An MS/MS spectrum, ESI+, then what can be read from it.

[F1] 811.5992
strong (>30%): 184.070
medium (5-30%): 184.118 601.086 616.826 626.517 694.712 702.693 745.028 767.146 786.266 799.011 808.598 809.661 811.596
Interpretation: Ion formula probably C46H85NO8P+. The selected precursor is its M+1 isotope peak. Eluted at 269 s.

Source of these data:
Species: Homo sapiens
MS platform: maXis
Study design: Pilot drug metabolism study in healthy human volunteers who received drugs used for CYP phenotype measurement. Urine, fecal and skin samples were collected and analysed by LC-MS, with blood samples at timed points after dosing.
Data set: DrugMetabolism
Tags: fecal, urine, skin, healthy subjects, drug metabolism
